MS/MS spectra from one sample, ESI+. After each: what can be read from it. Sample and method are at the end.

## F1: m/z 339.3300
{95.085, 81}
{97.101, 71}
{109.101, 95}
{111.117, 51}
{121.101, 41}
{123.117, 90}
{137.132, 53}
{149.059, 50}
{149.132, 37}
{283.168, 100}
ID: Low-mass fragments fit 137.132 C10H17+, 123.117 C9H15+, 121.101 C9H13+, 111.117 C8H15+, 109.101 C8H13+, 97.101 C7H13+, 95.085 C7H11+. It comes off at 1520 s.

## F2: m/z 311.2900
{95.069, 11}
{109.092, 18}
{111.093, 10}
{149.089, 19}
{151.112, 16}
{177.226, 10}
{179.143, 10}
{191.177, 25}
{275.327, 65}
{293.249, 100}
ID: No annotation. It comes off at 1531 s.

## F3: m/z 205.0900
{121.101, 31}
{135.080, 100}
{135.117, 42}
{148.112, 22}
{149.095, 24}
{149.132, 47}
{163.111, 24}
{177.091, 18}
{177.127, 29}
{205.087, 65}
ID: No annotation. It comes off at 1584 s.

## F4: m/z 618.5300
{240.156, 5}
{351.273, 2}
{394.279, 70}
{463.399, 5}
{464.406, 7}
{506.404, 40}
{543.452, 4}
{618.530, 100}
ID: Likely inorganic or metal-containing ion. A better scan would help confirm this. (p = 0.67). It comes off at 1632 s.

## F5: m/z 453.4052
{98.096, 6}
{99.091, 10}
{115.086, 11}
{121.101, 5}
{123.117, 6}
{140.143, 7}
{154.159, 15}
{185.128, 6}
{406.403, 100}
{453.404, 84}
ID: Candidate ion formulas, none certain: C27H53N2O3+ 0.23. Low-mass fragments fit 154.159 C10H20N+, 140.143 C9H18N+, 123.117 C9H15+, 121.101 C9H13+, 115.086 C5H11N2O+, 99.091 C5H11N2+, 98.096 C6H12N+. It comes off at 1640 s.

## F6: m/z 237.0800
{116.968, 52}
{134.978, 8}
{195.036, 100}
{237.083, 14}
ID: Likely calcium adduct ion: CaC8H21O3S+. (p = 0.93). It comes off at 1645 s.

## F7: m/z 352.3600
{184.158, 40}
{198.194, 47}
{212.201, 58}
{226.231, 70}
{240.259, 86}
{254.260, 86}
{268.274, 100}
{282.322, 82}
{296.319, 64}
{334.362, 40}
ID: Unassigned. It comes off at 1665 s.

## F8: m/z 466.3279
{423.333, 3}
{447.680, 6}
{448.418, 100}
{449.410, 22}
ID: Ion formula C23H49NO6P+; adduct and structure open. A better scan would help confirm this. Some main peaks are unassigned, so the spectrum may be mixed. It comes off at 1666 s.

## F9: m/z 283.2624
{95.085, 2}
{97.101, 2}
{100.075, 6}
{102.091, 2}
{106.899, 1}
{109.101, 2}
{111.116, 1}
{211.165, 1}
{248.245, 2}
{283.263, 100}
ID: Tentative composition C18H35O2+. It comes off at 1670 s.

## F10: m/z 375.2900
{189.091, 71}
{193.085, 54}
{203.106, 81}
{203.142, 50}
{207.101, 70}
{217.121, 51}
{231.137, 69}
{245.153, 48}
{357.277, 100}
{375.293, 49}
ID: Tentative composition C24H39O3+. (p = 0.78). It comes off at 1723 s.
Assigned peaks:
189.091 C12H13O2+ (C12H26O lost)
193.085 C11H13O3+ (C13H26 lost)
203.106 C13H15O2+ (C11H24O lost)
203.142 C14H19O+ (C10H20O2 lost)
207.101 C12H15O3+ (C12H24 lost)
217.121 C14H17O2+ (C10H22O lost)
231.137 C15H19O2+ (C9H20O lost)
245.153 C16H21O2+ (C8H18O lost)
357.277 C24H37O2+ (H2O lost)
375.293 precursor
Chance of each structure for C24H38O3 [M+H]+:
Ginkgolic acid ii, CCCCCCC=CCCCCCCCCCc1cccc(O)c1C(=O)O, p=0.20
none of these, p=0.80

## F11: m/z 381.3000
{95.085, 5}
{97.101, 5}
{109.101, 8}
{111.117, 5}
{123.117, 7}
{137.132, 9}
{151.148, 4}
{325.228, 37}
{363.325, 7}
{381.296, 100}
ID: Low-mass fragments fit 151.148 C11H19+, 137.132 C10H17+, 123.117 C9H15+, 111.117 C8H15+, 109.101 C8H13+, 97.101 C7H13+, 95.085 C7H11+. It comes off at 1750 s.

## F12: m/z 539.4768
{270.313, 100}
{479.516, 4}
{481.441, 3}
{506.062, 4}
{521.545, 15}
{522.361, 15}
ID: Candidate ion formulas, none certain: C32H63N2O4+ 0.31. It comes off at 1755 s.

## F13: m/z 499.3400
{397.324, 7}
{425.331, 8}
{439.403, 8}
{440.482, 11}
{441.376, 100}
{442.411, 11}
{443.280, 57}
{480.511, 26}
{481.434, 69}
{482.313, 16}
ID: Losses from the precursor: NH3 to 482.313, C4H8 to 443.280. It comes off at 1756 s.

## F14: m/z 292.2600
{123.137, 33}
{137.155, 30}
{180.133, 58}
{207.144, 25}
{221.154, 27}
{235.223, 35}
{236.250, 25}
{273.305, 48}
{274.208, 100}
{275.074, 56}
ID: No annotation. It comes off at 1759 s.

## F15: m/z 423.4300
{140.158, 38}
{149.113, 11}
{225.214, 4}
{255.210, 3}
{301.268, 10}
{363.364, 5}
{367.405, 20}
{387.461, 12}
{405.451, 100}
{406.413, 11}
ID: Ion formula C27H55N2O+; adduct and structure open. A better scan would help confirm this. Some main peaks are unassigned, so the spectrum may be mixed. It comes off at 1768 s.

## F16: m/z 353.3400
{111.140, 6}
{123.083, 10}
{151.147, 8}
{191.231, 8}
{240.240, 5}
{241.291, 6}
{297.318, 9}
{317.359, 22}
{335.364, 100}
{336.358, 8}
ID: Ion formula C23H45O2+; adduct and structure open. A better scan would help confirm this. Some main peaks are unassigned, so the spectrum may be mixed. It comes off at 1807 s.

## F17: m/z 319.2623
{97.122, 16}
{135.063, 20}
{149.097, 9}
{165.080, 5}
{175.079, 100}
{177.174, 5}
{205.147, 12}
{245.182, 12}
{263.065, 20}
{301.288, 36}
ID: Ion formula C21H35O2+; adduct and structure open. A better scan would help confirm this. Some main peaks are unassigned, so the spectrum may be mixed. It comes off at 1832 s.

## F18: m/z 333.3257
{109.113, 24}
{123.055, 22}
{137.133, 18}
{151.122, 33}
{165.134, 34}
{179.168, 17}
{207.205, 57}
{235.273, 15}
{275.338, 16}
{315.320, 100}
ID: Low-mass fragments fit 151.122 C9H15N2+, 137.133 C10H17+. It comes off at 1837 s.

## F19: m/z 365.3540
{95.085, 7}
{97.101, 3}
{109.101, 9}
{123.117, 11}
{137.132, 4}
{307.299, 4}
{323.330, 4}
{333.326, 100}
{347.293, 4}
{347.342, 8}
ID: Low-mass fragments fit 123.117 C9H15+, 109.101 C8H13+, 95.085 C7H11+. It comes off at 1849 s.

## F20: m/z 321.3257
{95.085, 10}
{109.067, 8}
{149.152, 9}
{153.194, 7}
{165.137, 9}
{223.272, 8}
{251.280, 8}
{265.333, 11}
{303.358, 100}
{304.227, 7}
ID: Low-mass fragments fit 165.137 C10H17N2+, 95.085 C7H11+. It comes off at 1929 s.

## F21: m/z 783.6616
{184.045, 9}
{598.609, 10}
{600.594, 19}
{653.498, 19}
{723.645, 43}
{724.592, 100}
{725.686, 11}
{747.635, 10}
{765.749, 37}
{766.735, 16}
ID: Losses from the precursor: C3H9N to 724.592, C2H4O2 to 723.645. It comes off at 1965 s.

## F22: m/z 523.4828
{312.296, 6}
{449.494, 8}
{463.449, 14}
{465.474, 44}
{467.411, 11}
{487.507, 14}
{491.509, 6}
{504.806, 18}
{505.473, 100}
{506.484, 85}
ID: Losses from the precursor: H2O to 505.473, HCl to 487.507. It comes off at 1966 s.

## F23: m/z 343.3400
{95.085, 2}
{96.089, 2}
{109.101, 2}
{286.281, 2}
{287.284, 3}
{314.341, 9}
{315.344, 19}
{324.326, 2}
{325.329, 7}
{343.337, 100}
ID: Low-mass fragments fit 109.101 C8H13+, 95.085 C7H11+. It comes off at 1974 s.

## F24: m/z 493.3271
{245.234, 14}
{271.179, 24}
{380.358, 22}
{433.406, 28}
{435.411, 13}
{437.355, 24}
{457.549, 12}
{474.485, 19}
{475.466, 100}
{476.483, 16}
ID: Ion formula C30H46NaO4+; adduct and structure open. Another ion of the same compound would help confirm this. It comes off at 2009 s.

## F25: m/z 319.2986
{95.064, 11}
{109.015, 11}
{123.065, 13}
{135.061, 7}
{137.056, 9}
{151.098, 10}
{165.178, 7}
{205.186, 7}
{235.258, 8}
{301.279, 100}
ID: Ion formula C22H39O+; adduct and structure open. A better scan would help confirm this. Some main peaks are unassigned, so the spectrum may be mixed. It comes off at 2030 s.

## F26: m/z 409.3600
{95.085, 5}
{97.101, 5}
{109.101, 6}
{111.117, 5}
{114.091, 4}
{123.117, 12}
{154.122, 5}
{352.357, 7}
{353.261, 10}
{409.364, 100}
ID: Low-mass fragments fit 123.117 C9H15+, 111.117 C8H15+, 109.101 C8H13+, 97.101 C7H13+, 95.085 C7H11+. It comes off at 2042 s.

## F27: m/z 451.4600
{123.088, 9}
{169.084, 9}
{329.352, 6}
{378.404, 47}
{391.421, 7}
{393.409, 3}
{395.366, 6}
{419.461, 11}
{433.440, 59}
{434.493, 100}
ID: Ion formula C29H59N2O+; adduct and structure open. A better scan would help confirm this. Some main peaks are unassigned, so the spectrum may be mixed. It comes off at 2076 s.

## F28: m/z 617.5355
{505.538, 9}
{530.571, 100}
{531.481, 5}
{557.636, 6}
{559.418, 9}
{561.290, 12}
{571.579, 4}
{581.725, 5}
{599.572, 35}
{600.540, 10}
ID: Likely inorganic or metal-containing ion. (p = 0.65). It comes off at 2082 s.

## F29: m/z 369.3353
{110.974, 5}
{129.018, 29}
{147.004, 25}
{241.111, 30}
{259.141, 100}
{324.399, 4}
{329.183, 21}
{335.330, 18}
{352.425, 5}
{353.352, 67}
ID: Tentative composition C23H45O3+. Another ion of the same compound would help confirm this. Some main peaks are unassigned, so the spectrum may be mixed. It comes off at 2117 s.

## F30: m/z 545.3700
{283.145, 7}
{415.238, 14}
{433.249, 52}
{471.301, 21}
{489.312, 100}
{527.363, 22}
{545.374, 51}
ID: Tentative composition C33H54O4P+. (p = 0.68). It comes off at 2123 s.
Assigned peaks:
283.145 C15H24O3P+
415.238 C25H36O3P+ (C8H18O lost)
433.249 C25H38O4P+ (C8H16 lost)
471.301 C29H44O3P+ (C4H10O lost)
489.312 C29H46O4P+ (C4H8 lost)
527.363 C33H52O3P+ (H2O lost)
545.374 precursor

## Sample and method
Sample origin: Homo sapiens
Mass spectrometer: LTQ Orbitrap Velos
Preparation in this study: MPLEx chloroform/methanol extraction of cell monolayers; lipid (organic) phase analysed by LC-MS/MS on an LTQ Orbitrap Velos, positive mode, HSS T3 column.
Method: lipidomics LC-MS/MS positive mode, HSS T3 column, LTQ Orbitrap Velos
Material: primary human airway epithelial cells
Time: 0 h
Treatment: mock infection
Dataset: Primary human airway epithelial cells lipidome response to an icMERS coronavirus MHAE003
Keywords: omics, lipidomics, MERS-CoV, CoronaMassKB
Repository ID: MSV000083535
